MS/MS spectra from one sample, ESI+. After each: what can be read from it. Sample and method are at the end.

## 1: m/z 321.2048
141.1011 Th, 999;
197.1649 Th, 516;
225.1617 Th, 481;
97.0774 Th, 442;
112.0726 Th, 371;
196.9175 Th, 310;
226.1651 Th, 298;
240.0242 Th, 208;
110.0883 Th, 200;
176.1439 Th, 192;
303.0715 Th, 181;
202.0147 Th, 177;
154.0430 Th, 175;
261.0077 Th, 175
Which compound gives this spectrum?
Low-mass fragments fit 97.0774 C5H9N2+. Eluted at 487 s.

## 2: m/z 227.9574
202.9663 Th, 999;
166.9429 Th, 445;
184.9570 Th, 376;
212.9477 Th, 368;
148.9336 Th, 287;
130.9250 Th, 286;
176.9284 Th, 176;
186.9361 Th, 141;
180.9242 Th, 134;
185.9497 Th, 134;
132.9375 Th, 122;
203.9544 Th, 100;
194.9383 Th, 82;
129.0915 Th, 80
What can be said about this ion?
Reads as inorganic or metal-containing ion. (p = 0.80). Eluted at 111 s.

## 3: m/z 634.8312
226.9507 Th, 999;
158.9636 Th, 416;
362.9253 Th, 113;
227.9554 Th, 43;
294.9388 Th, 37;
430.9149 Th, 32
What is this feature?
Reads as inorganic or metal-containing ion. (p = 0.80). Eluted at 856 s.

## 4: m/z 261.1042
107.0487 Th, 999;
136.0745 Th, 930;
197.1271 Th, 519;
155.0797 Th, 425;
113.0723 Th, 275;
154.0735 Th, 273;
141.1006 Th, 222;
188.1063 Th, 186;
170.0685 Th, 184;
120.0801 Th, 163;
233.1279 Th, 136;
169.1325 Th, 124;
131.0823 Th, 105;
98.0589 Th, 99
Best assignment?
Low-mass fragments fit 113.0723 C5H9N2O+. Eluted at 498 s.

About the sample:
Source given for the study: Colostethus panamansis
Acquired on: maXis
Medium: R2A broth
Setting: dorsal skin
Extract: ethyl acetate
Title: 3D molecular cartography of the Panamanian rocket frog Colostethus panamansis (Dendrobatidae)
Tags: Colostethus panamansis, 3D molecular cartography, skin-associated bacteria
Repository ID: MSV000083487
